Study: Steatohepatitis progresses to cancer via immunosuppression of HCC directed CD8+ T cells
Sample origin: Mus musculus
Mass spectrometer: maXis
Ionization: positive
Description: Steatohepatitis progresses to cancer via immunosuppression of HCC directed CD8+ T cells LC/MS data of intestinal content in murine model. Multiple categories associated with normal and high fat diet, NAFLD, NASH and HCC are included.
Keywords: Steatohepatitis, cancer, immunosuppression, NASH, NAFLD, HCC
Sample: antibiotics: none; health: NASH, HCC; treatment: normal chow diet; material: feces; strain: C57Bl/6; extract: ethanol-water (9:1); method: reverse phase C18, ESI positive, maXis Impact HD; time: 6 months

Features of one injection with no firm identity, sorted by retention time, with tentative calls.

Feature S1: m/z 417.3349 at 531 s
417.337 : 938 (precursor), 415.369 : 119, 399.329 : 207 (C27H43O2+ loss of H2O), 395.774 : 112, 395.248 : 119, 365.191 : 112, 290.128 : 102, 205.119 : 102, 179.180 : 220 (C13H23+), 155.011 : 135, 137.060 : 999 (C8H9O2+), 109.104 : 98, 98.986 : 190, 85.048 : 102
What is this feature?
Tentative composition C27H45O3+. Confidence 0.63.

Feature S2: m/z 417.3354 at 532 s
417.334 : 483 (precursor), 395.247 : 104, 299.257 : 107 (C18H35O3+), 297.686 : 97, 269.222 : 91, 246.097 : 97, 230.156 : 97, 171.009 : 104, 159.090 : 104, 139.057 : 97, 137.060 : 999 (C8H9O2+), 131.118 : 136, 131.028 : 94, 83.085 : 91 (C6H11+)
Annotation?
Tentative composition C27H45O3+. Confidence 0.75.

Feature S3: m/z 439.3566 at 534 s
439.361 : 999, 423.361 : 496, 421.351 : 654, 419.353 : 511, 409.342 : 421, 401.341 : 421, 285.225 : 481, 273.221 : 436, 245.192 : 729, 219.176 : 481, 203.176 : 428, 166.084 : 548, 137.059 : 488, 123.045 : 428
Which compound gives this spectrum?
Tentative composition C30H47O2+. Much of the strong signal is not assigned to this ion.

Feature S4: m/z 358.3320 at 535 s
358.331 : 406 (precursor), 342.331 : 56, 341.326 : 278, 340.321 : 999 (C21H42NO2+ loss of H2O), 325.177 : 54, 322.308 : 147 (C21H40NO+ loss of 2 H2O), 298.313 : 188 (C19H40NO+ loss of C2H4O2), 292.687 : 48, 280.303 : 180 (C19H38N+ loss of C2H6O3), 265.249 : 66, 247.242 : 52 (C18H31+), 139.152 : 61, 123.119 : 56, 95.082 : 100
Best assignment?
Ion C21H44NO3+, likely [M+H]+ of C21H43NO3; structure open. Confidence 0.84.

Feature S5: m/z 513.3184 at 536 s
513.322 : 104 (precursor), 511.380 : 170, 510.396 : 125, 495.307 : 274 (C24H48O8P+ loss of H2O), 477.309 : 113, 424.740 : 104, 342.308 : 143, 341.308 : 999 (C21H41O3+), 313.298 : 104, 306.276 : 101, 244.136 : 107, 201.168 : 134, 104.109 : 230, 98.984 : 200 (H4O4P+)
Best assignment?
A weak lead: LPG 18:0, C24H49O9P, [M+H]+. Confidence 0.58.

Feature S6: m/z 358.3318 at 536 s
358.332 : 550 (precursor), 341.314 : 132, 340.323 : 999 (C21H42NO2+ loss of H2O), 323.313 : 91, 322.310 : 162 (C21H40NO+ loss of 2 H2O), 319.191 : 97, 311.204 : 84, 298.310 : 410 (C19H40NO+ loss of C2H4O2), 292.272 : 93, 280.305 : 242, 265.253 : 153 (C18H33O+ loss of C3H11NO2), 264.242 : 209, 145.103 : 91, 121.099 : 99
Annotation?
Tentative composition C21H44NO3+. Confidence 0.86.

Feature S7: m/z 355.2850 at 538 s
340.332 : 148, 338.279 : 175, 337.272 : 336 (C21H37O3+ loss of H2O), 264.246 : 188, 263.238 : 999 (C18H31O+ loss of C3H8O3), 246.231 : 146, 245.226 : 449 (C18H29+), 179.177 : 105, 163.152 : 146, 161.129 : 94, 137.134 : 148 (C10H17+), 123.121 : 115, 95.086 : 161 (C7H11+), 81.065 : 161
What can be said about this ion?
Probably MG 18:2, C21H38O4, as [M+H]+. Confidence 0.89.

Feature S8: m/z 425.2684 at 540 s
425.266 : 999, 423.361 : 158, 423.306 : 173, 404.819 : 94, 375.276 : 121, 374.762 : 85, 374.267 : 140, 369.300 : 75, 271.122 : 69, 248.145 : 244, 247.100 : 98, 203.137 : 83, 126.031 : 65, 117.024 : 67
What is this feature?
Tentative composition C20H42O7P+. This scan alone may not settle the call.

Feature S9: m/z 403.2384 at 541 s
403.238 : 999 (precursor), 388.221 : 99, 387.208 : 94 (C25H27N2O2+ loss of CH4), 374.198 : 83, 373.193 : 97 (C24H25N2O2+ loss of C2H6), 359.171 : 90 (C23H23N2O2+ loss of C3H8), 347.177 : 104 (C22H23N2O2+ loss of C4H8), 228.139 : 156 (C15H18NO+), 213.119 : 131, 202.118 : 62, 189.111 : 62, 188.107 : 288 (C12H14NO+), 174.091 : 147 (C11H12NO+), 173.085 : 99
Identity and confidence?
Tentative composition C26H31N2O2+. This scan alone may not settle the call. Confidence 0.70.

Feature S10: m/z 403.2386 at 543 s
403.238 : 999 (precursor), 401.266 : 371, 388.216 : 82, 373.191 : 76 (C24H25N2O2+ loss of C2H6), 345.157 : 40 (C22H21N2O2+ loss of C4H10), 228.140 : 120 (C15H18NO+), 214.121 : 33 (C14H16NO+), 213.114 : 67, 202.122 : 78 (C13H16NO+), 198.089 : 39 (C13H12NO+), 188.106 : 114 (C12H14NO+), 187.100 : 33, 176.108 : 39 (C11H14NO+), 174.095 : 47
What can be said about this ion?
Tentative composition C26H31N2O2+. This scan alone may not settle the call. Confidence 0.70.

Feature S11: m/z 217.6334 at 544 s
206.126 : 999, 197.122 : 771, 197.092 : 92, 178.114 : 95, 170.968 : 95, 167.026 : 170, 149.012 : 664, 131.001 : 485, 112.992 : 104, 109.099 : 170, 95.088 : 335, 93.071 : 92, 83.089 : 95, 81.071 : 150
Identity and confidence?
No formula scored well. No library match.

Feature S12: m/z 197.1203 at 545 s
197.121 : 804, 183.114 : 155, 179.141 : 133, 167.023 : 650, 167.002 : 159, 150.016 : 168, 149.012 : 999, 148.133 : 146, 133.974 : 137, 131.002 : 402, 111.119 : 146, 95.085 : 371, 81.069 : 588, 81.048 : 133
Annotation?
Neutral losses: C3H2O3 to 111.119. No formula scored well. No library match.

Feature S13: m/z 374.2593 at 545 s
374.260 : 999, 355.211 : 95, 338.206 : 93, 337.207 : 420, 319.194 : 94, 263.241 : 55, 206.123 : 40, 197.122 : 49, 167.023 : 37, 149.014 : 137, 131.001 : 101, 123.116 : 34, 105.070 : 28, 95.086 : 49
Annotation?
Low-mass fragments fit 95.086 C7H11+. No formula scored well. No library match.

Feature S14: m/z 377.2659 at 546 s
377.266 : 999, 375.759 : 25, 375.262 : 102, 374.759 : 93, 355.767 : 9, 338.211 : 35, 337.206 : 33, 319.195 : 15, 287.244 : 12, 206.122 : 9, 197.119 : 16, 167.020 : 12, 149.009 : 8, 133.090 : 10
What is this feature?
Tentative composition C21H38NaO4+. This scan alone may not settle the call.

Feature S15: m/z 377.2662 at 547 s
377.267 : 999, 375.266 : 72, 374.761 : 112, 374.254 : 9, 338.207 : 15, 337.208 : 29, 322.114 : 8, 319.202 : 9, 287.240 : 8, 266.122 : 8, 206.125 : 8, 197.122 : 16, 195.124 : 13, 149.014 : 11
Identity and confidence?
Tentative composition C21H38NaO4+. This scan alone may not settle the call.

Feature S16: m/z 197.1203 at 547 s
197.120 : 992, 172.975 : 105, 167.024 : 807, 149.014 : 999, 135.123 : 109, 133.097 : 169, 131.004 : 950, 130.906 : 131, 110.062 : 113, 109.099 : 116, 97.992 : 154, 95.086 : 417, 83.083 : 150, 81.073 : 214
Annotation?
No formula scored well. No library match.

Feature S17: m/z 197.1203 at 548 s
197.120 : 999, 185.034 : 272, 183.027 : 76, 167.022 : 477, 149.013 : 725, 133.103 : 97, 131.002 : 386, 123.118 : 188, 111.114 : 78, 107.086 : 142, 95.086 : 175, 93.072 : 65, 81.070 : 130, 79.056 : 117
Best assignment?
Neutral losses: CH2O2 + H2O to 133.103. Low-mass fragments fit 79.056 C6H7+. No formula scored well. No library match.

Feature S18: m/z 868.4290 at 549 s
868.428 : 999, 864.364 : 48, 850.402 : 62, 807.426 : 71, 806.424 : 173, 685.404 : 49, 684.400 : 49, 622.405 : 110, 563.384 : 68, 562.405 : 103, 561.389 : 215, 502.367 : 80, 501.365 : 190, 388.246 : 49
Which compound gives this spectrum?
No formula scored well. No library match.

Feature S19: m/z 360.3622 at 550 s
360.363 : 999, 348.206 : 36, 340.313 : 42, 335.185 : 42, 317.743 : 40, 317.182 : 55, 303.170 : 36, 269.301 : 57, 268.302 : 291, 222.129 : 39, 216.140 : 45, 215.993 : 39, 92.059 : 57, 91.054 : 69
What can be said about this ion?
Tentatively Cetalkonium, CCCCCCCCCCCCCCCC[N+](C)(C)Cc1ccccc1 or a related isomer (C25H46N, [M]+).

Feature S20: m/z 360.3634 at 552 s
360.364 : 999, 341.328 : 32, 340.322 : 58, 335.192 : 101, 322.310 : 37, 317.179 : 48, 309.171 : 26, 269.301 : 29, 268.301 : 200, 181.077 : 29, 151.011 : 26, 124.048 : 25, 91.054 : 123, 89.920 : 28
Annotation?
Tentatively Cetalkonium, CCCCCCCCCCCCCCCC[N+](C)(C)Cc1ccccc1 or a related isomer (C25H46N, [M]+).

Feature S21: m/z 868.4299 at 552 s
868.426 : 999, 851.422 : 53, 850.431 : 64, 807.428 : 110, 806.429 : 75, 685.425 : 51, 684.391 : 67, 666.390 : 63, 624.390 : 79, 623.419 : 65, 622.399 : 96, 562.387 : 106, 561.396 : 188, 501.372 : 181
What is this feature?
No formula scored well. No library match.

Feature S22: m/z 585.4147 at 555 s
585.416 : 129 (precursor), 442.381 : 292, 441.371 : 999 (C30H49O2+), 424.364 : 286, 423.362 : 818 (C30H47O+), 405.352 : 195 (C30H45+), 313.253 : 147 (C22H33O+), 217.195 : 415 (C16H25+), 205.198 : 138, 205.160 : 137 (C14H21O+), 203.180 : 260 (C15H23+), 191.179 : 140 (C14H23+), 175.149 : 293 (C13H19+), 145.050 : 344 (C6H9O4+)
Best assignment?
Tentative composition C36H57O6+. Confidence 0.86.

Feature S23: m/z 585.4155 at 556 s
585.417 : 173 (precursor), 442.379 : 211, 441.373 : 999 (C30H49O2+), 424.366 : 230, 423.363 : 607 (C30H47O+), 229.196 : 122 (C17H25+), 217.194 : 196 (C16H25+), 205.194 : 173 (C15H25+), 203.182 : 124, 177.164 : 174 (C13H21+), 175.150 : 302 (C13H19+), 161.134 : 154 (C12H17+), 145.050 : 332 (C6H9O4+), 135.117 : 120 (C10H15+)
What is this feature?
Tentative composition C36H57O6+. Confidence 0.86.

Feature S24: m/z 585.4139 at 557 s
585.412 : 153 (precursor), 442.378 : 215, 441.371 : 999 (C30H49O2+), 424.366 : 241, 423.362 : 800 (C30H47O+), 405.350 : 145 (C30H45+), 217.195 : 361 (C16H25+), 205.197 : 139 (C15H25+), 203.180 : 155 (C15H23+), 189.164 : 138 (C14H21+), 175.148 : 186 (C13H19+), 163.149 : 123 (C12H19+), 161.135 : 127, 145.049 : 460 (C6H9O4+)
What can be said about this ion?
Tentative composition C36H57O6+. Confidence 0.86.

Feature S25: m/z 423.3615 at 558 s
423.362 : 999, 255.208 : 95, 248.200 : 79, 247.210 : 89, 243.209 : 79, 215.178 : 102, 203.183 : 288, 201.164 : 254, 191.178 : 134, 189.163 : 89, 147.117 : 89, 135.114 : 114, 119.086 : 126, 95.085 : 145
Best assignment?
Tentative composition C30H47O+.

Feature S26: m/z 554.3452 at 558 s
554.344 : 525 (precursor), 552.401 : 261, 552.367 : 166, 552.264 : 137, 551.262 : 207, 536.338 : 171 (C26H51NO8P+ loss of H2O), 449.305 : 298 (C23H46O6P+), 382.324 : 216, 370.348 : 309, 369.338 : 999 (C23H45O3+), 260.050 : 154, 184.075 : 275, 155.014 : 118, 106.049 : 193 (C3H8NO3+)
What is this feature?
Probably LPS 20:0, C26H52NO9P, as [M+H]+. Confidence 0.80.

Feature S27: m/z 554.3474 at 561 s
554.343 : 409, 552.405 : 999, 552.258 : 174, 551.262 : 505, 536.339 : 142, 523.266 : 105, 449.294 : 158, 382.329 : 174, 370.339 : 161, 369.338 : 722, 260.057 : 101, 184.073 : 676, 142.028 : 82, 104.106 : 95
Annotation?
Composition C26H53NO9P+; not identified further. This scan alone may not settle the call.

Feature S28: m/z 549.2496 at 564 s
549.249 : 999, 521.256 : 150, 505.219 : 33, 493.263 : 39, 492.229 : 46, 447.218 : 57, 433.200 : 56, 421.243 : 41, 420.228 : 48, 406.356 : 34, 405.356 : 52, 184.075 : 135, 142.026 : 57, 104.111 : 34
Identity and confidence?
Neutral losses: CO to 521.256. No formula scored well. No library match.

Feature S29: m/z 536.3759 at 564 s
536.372 : 999, 534.367 : 130, 520.815 : 159, 518.367 : 145, 396.362 : 145, 395.352 : 695 (C25H47O3+), 364.362 : 127, 347.299 : 123, 305.105 : 127, 184.073 : 145 (C5H15NO4P+), 176.996 : 119 (C5H6O5P+), 175.152 : 119, 142.027 : 858, 114.067 : 119
Best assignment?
Tentative composition C27H55NO7P+. This scan alone may not settle the call. Confidence 0.83.
